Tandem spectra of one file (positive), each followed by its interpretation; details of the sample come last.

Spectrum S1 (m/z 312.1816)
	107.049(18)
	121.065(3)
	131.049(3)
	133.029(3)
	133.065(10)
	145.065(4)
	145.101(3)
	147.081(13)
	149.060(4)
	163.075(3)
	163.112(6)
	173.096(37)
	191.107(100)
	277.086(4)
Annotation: Likely formula C16H22O5 ([M+NH4]+, ion C16H26NO5+). Estimated probability 0.87. Observed at 3.5 min.
Peak formulas, by exact mass: 191.107: C12H15O2+; 163.112: C11H15O+; 149.060: C9H9O2+; 147.081: C10H11O+; 145.065: C10H9O+; 133.065: C9H9O+; 107.049: C7H7O+

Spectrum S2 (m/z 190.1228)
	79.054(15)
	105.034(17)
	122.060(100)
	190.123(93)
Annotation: [M+H]+ of C12H15NO; best candidate, uncertain: N-cyclopentylbenzamide, O=C(NC1CCCC1)c1ccccc1. Likely class: Benzene and substituted derivatives. Estimated probability 0.66. Observed at 3.6 min.
Peak formulas, by exact mass: 190.123: C12H16NO+ precursor; 122.060: C7H8NO+ loss of C5H8; 105.034: C7H5O+ loss of C5H11N; 79.054: C6H7+
Chance of each structure for C12H15NO [M+H]+: N-cyclopentylbenzamide, O=C(NC1CCCC1)c1ccccc1 (0.66); none of these (0.34)

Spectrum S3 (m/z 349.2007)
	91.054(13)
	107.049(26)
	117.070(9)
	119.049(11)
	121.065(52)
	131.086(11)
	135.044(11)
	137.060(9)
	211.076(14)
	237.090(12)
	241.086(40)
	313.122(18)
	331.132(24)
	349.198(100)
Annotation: Likely formula C20H28O5 ([M+H]+, ion C20H29O5+). Estimated probability 0.72. Observed at 3.7 min.
Peak formulas, by exact mass: 349.198: C20H29O5+ precursor; 137.060: C8H9O2+; 135.044: C8H7O2+; 131.086: C10H11+; 121.065: C8H9O+; 119.049: C8H7O+; 117.070: C9H9+; 107.049: C7H7O+; 91.054: C7H7+

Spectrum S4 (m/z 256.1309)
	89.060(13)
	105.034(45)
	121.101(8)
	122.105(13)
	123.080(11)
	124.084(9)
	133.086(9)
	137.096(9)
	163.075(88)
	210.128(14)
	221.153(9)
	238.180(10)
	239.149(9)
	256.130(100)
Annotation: Tentative composition C11H18N3O4+. The call may need more than this one scan. Estimated probability 0.60. Observed at 3.7 min.
Peak formulas, by exact mass: 256.130: C11H18N3O4+ precursor; 163.075: C10H11O2+ loss of CH7N3O2; 137.096: C9H13O+; 133.086: C6H13O3+; 123.080: C8H11O+; 121.101: C9H13+; 105.034: C7H5O+; 89.060: C4H9O2+
Chance of each structure for C11H17N3O4 [M+H]+: CC(C)C(NC(Cc1cnc[nH]1)C(=O)O)C(=O)O (0.35); none of these (0.65)

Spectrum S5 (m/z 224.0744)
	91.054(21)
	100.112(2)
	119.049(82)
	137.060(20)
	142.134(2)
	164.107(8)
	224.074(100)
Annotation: Tentative composition C11H14NO2S+. Estimated probability 0.74. Observed at 3.3 min.
Peak formulas, by exact mass: 224.074: C11H14NO2S+ precursor; 164.107: C10H14NO+ loss of COS; 137.060: C8H9O2+ loss of C3H5NS; 119.049: C8H7O+; 91.054: C7H7+

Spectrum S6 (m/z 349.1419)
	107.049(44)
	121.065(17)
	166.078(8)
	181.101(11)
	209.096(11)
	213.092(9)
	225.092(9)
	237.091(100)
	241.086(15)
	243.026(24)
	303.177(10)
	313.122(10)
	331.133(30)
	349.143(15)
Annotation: Mass differences fit H2O to 331.133, 2 H2O to 313.122. Candidate ion formulas, none certain: C22H21O4+, score 0.75. Under C22H21O4+: fragment formulas: 331.133 C22H19O3+, 313.122 C22H17O2+, 241.086 C15H13O3+, 237.091 C16H13O2+, 225.092 C15H13O2+, 213.092 C14H13O2+, 209.096 C15H13O+, 181.101 C14H13+, 121.065 C8H9O+, 107.049 C7H7O+. Observed at 3.7 min.

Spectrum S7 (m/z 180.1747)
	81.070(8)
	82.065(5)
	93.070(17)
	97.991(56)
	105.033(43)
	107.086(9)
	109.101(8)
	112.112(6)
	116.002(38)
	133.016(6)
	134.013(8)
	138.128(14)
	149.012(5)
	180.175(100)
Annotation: Tentative composition C12H22N+. Possibly formed in the source. Observed at 3.7 min.

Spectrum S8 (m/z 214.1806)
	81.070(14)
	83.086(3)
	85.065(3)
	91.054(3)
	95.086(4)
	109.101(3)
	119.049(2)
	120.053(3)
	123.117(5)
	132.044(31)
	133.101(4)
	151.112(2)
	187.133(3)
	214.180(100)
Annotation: Tentative composition C12H24NO2+. Observed at 3.5 min.

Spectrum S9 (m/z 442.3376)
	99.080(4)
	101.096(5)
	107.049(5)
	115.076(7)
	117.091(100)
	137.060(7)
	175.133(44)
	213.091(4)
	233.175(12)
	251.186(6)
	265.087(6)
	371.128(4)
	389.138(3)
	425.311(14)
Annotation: Likely PPG (7), CC(O)COC(C)COC(C)COC(C)COC(C)COC(C)COC(C)CO (C21H44O8, [M+NH4]+). Likely class: Organooxygen compounds. Estimated probability 0.74. Observed at 3.5 min.
Peak formulas, by exact mass: 425.311: C21H45O8+ loss of NH3; 251.186: C12H27O5+; 233.175: C12H25O4+; 175.133: C9H19O3+; 137.060: C8H9O2+; 117.091: C6H13O2+; 115.076: C6H11O2+; 107.049: C7H7O+; 101.096: C6H13O+
Chance of each structure for C21H44O8 [M+NH4]+: PPG (7), CC(O)COC(C)COC(C)COC(C)COC(C)COC(C)COC(C)CO (0.74); CC(O)COCC(C)OCC(C)OCC(C)OCC(C)OCC(C)OCC(C)O (0.04); none of these (0.22)

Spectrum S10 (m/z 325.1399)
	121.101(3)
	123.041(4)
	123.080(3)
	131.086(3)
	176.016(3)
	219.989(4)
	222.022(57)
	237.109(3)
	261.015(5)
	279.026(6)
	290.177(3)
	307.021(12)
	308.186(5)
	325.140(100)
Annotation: Tentative composition C20H21O4+. The call may need more than this one scan. Observed at 3.7 min.

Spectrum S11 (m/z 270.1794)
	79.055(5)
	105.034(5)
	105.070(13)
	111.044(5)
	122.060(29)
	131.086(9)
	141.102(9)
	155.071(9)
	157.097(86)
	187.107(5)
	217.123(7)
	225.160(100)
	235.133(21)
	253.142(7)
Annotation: Likely formula C13H23N3O3 ([M+H]+, ion C13H24N3O3+). A better scan would help confirm this. Estimated probability 0.76. Observed at 3.4 min.
Peak formulas, by exact mass: 225.160: C12H21N2O2+ loss of CH3NO; 187.107: C8H15N2O3+ loss of C5H9N; 157.097: C7H13N2O2+; 155.071: C8H11O3+; 141.102: C7H13N2O+; 131.086: C10H11+; 122.060: C7H8NO+; 111.044: C6H7O2+; 105.070: C8H9+; 105.034: C7H5O+; 79.055: C6H7+

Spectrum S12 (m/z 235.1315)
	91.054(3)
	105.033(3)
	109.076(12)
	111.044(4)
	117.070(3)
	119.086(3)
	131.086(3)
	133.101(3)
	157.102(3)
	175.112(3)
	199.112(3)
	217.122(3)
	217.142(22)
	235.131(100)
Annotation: Ion formula C12H20NaO3+; adduct and structure open. Another ion of the same compound would help confirm this. Estimated probability 0.93. Observed at 3.4 min.
Peak formulas, by exact mass: 235.131: C12H20NaO3+ precursor; 175.112: C12H15O+ loss of H5NaO2; 157.102: C12H13+ loss of H7NaO3; 133.101: C10H13+; 131.086: C10H11+; 119.086: C9H11+; 117.070: C9H9+; 111.044: C6H7O2+; 105.033: C7H5O+; 91.054: C7H7+

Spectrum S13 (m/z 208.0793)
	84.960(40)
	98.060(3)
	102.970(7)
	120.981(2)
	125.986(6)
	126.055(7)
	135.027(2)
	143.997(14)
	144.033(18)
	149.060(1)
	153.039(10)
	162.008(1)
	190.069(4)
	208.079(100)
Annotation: Tentative composition C11H14NOS+. Another ion of the same compound would help confirm this. Observed at 3.3 min.

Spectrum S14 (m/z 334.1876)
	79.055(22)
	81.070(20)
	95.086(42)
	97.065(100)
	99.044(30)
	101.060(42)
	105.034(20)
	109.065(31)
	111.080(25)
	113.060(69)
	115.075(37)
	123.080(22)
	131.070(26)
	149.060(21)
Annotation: Likely formula C15H24O7 ([M+NH4]+, ion C15H28NO7+). Estimated probability 0.86. Observed at 3.6 min.
Peak formulas, by exact mass: 149.060: C9H9O2+; 131.070: C6H11O3+; 123.080: C8H11O+; 115.075: C6H11O2+; 113.060: C6H9O2+; 111.080: C7H11O+; 109.065: C7H9O+; 105.034: C7H5O+; 101.060: C5H9O2+; 99.044: C5H7O2+; 97.065: C6H9O+; 95.086: C7H11+; 81.070: C6H9+; 79.055: C6H7+
Chance of each structure for C15H24O7 [M+NH4]+: CC1(C)OCC(C2OC(C)(C)OC2C2OC(C)(C)OC2=O)O1 (0.11); none of these (0.89)

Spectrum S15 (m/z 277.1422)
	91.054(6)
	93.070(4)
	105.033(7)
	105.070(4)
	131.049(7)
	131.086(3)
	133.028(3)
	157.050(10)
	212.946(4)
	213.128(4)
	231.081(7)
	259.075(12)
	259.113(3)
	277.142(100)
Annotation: Tentative composition C16H21O4+. Estimated probability 0.53. Observed at 3.5 min.
Peak formulas, by exact mass: 277.142: C16H21O4+ precursor; 213.128: C15H17O+ loss of CH2O2 + H2O; 157.050: C7H9O4+; 133.028: C8H5O2+; 131.086: C10H11+; 131.049: C9H7O+; 105.070: C8H9+; 105.033: C7H5O+; 93.070: C7H9+; 91.054: C7H7+

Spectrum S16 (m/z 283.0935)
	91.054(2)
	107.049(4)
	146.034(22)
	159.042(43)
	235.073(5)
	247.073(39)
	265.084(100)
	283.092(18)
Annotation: Mass differences fit H2O to 265.084, 2 H2O to 247.073. Candidate ion formulas, none certain: C15H16NaO4+, score 0.10. Observed at 3.4 min.

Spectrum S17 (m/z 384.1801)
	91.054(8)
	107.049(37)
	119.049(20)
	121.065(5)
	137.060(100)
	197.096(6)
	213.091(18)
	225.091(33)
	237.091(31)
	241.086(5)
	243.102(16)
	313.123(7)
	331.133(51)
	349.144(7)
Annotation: Tentatively 2,6-bis[[2-hydroxy-3-(hydroxymethyl)phenyl]methyl]phenol, OCc1cccc(Cc2cccc(Cc3cccc(CO)c3O)c2O)c1O or a related isomer (C22H22O5, [M+NH4]+). Estimated probability 0.51. Observed at 3.7 min.
Peak formulas, by exact mass: 349.144: C22H21O4+ loss of H2O + NH3; 331.133: C22H19O3+ loss of 2 H2O + NH3; 313.123: C22H17O2+ loss of H9NO3; 243.102: C15H15O3+; 241.086: C15H13O3+; 237.091: C16H13O2+; 225.091: C15H13O2+; 213.091: C14H13O2+; 197.096: C14H13O+; 137.060: C8H9O2+; 121.065: C8H9O+; 119.049: C8H7O+; 107.049: C7H7O+; 91.054: C7H7+
Chance of each structure for C22H22O5 [M+NH4]+: 2,6-bis[[2-hydroxy-3-(hydroxymethyl)phenyl]methyl]phenol, OCc1cccc(Cc2cccc(Cc3cccc(CO)c3O)c2O)c1O (0.27); none of these (0.73)

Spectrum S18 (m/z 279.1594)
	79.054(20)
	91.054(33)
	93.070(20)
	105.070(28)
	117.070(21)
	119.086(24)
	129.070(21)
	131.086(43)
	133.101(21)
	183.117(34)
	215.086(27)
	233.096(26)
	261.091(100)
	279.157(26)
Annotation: Tentative composition C16H23O4+. Another ion of the same compound would help confirm this. Estimated probability 0.60. Observed at 3.8 min.
Peak formulas, by exact mass: 279.157: C16H23O4+ precursor; 183.117: C14H15+ loss of C2H8O4; 133.101: C10H13+; 131.086: C10H11+; 129.070: C10H9+; 119.086: C9H11+; 117.070: C9H9+; 105.070: C8H9+; 93.070: C7H9+; 91.054: C7H7+; 79.054: C6H7+

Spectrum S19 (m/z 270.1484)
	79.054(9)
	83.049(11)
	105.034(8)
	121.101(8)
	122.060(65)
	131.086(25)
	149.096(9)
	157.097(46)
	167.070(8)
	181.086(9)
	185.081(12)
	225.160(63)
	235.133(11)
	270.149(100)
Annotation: By mass alone: 131.086 C10H11+, 79.054 C6H7+. Observed at 3.3 min.

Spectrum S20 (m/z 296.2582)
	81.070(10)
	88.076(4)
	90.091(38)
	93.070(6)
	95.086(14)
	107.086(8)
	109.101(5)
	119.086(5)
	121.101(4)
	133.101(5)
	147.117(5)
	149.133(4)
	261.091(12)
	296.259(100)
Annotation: Likely formula C18H33NO2 ([M+H]+, ion C18H34NO2+). Estimated probability 0.78. Observed at 3.5 min.
Peak formulas, by exact mass: 296.259: C18H34NO2+ precursor; 149.133: C11H17+; 147.117: C11H15+; 133.101: C10H13+; 121.101: C9H13+; 119.086: C9H11+; 109.101: C8H13+; 107.086: C8H11+; 95.086: C7H11+; 93.070: C7H9+; 90.091: C4H12NO+; 88.076: C4H10NO+; 81.070: C6H9+

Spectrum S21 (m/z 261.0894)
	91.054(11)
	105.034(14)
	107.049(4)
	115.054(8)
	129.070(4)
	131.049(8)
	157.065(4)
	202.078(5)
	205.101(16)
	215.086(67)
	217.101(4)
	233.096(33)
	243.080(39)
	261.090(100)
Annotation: Tentative composition C18H13O2+. Estimated probability 0.63. Observed at 3.5 min.
Peak formulas, by exact mass: 261.090: C18H13O2+ precursor; 243.080: C18H11O+ loss of H2O; 233.096: C17H13O+ loss of CO; 217.101: C17H13+ loss of CO2; 215.086: C17H11+ loss of CH2O2; 205.101: C16H13+ loss of C2O2; 157.065: C11H9O+; 131.049: C9H7O+; 129.070: C10H9+; 115.054: C9H7+; 107.049: C7H7O+; 105.034: C7H5O+; 91.054: C7H7+

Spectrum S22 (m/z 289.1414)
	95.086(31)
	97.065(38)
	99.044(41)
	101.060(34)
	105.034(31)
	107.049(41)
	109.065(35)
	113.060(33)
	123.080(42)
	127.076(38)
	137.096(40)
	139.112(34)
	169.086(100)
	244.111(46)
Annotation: Tentative composition C15H22NaO4+. Another ion of the same compound would help confirm this. Estimated probability 0.70. Observed at 3.3 min.
Peak formulas, by exact mass: 169.086: C9H13O3+; 139.112: C9H15O+; 137.096: C9H13O+; 127.076: C7H11O2+; 123.080: C8H11O+; 113.060: C6H9O2+; 109.065: C7H9O+; 107.049: C7H7O+; 105.034: C7H5O+; 101.060: C5H9O2+; 99.044: C5H7O2+; 97.065: C6H9O+; 95.086: C7H11+

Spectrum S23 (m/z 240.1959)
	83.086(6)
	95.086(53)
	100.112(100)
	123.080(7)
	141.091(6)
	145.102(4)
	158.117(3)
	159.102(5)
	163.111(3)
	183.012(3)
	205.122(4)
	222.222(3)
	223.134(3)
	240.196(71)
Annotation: Tentative composition C14H26NO2+. Estimated probability 0.88. Observed at 3.5 min.
Peak formulas, by exact mass: 240.196: C14H26NO2+ precursor; 145.102: C11H13+ loss of C3H13NO2; 141.091: C8H13O2+ loss of C6H13N; 123.080: C8H11O+; 100.112: C6H14N+; 95.086: C7H11+; 83.086: C6H11+

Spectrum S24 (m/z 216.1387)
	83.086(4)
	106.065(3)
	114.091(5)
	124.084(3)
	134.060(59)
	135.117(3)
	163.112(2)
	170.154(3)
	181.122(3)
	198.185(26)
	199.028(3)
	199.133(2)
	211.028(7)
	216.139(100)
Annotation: Likely formula C14H17NO ([M+H]+, ion C14H18NO+). Estimated probability 0.72. Observed at 3.3 min.
Peak formulas, by exact mass: 216.139: C14H18NO+ precursor; 163.112: C11H15O+ loss of C3H3N; 135.117: C10H15+ loss of C4H3NO; 134.060: C8H8NO+ loss of C6H10; 114.091: C6H12NO+; 106.065: C7H8N+; 83.086: C6H11+
Chance of each structure for C14H17NO [M+H]+: 3-cyclohexyl-1H-indol-5-ol, Oc1ccc2[nH]cc(C3CCCCC3)c2c1 (0.08); 6-cyclohexyl-1,3-dihydroindol-2-one, O=C1Cc2ccc(C3CCCCC3)cc2N1 (0.04); none of these (0.88)

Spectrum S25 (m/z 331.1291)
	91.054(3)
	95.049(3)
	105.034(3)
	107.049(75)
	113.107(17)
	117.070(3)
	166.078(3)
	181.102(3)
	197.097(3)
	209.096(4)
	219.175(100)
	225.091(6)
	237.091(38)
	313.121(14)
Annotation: Mass differences fit H2O to 313.121. By mass alone: 113.107 C6H13N2+. Observed at 3.5 min.

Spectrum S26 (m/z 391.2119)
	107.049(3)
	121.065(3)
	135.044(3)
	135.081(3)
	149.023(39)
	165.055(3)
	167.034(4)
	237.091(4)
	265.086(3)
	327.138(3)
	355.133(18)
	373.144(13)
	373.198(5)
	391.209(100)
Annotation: Tentative composition C22H31O6+. Estimated probability 0.59. Observed at 3.5 min.
Peak formulas, by exact mass: 391.209: C22H31O6+ precursor; 373.198: C22H29O5+ loss of H2O; 167.034: C8H7O4+; 165.055: C9H9O3+; 149.023: C8H5O3+; 135.081: C9H11O+; 135.044: C8H7O2+; 121.065: C8H9O+; 107.049: C7H7O+

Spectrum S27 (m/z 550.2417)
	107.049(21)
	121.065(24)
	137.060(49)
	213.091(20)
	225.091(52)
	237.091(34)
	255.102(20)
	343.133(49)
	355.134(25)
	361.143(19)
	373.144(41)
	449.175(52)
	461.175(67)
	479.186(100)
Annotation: Tentatively OCc1cc(Cc2cc(Cc3cc(CO)c(O)c(Cc4cccc(CO)c4O)c3)cc(CO)c2O)ccc1O or a related isomer (C31H32O8, [M+NH4]+). Estimated probability 0.51. Observed at 3.7 min.
Peak formulas, by exact mass: 479.186: C31H27O5+ loss of H9NO3; 461.175: C31H25O4+ loss of H11NO4; 449.175: C30H25O4+; 373.144: C24H21O4+; 361.143: C23H21O4+; 355.134: C24H19O3+; 343.133: C23H19O3+; 255.102: C16H15O3+; 237.091: C16H13O2+; 225.091: C15H13O2+; 213.091: C14H13O2+; 137.060: C8H9O2+; 121.065: C8H9O+; 107.049: C7H7O+

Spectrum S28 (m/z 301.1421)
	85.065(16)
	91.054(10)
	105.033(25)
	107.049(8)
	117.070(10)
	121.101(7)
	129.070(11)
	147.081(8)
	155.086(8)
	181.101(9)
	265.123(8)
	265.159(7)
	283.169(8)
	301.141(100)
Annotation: Tentative composition C16H22NaO4+. A better scan would help confirm this. Estimated probability 0.57. Observed at 3.7 min.
Peak formulas, by exact mass: 301.141: C16H22NaO4+ precursor; 181.101: C14H13+; 155.086: C12H11+; 147.081: C10H11O+; 129.070: C10H9+; 121.101: C9H13+; 117.070: C9H9+; 107.049: C7H7O+; 105.033: C7H5O+; 91.054: C7H7+; 85.065: C5H9O+

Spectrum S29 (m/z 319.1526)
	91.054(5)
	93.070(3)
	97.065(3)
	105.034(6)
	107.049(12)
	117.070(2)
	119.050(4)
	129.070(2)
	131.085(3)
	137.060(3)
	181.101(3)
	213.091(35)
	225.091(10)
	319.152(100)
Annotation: Tentative composition C16H24NaO5+. Another ion of the same compound would help confirm this. Estimated probability 0.83. Observed at 3.6 min.
Peak formulas, by exact mass: 319.152: C16H24NaO5+ precursor; 213.091: C14H13O2+; 181.101: C14H13+; 137.060: C8H9O2+; 131.085: C10H11+; 129.070: C10H9+; 119.050: C8H7O+; 117.070: C9H9+; 107.049: C7H7O+; 105.034: C7H5O+; 97.065: C6H9O+; 93.070: C7H9+; 91.054: C7H7+

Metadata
Organism or sample type: Marinobacter
MS platform: Q Exactive
Preparation in this study: C18 reversed-phase UHPLC on a Thermo Q Exactive, positive polarity data-dependent MS/MS.
Data set: Bacterial inhibitory zone exp 20190118
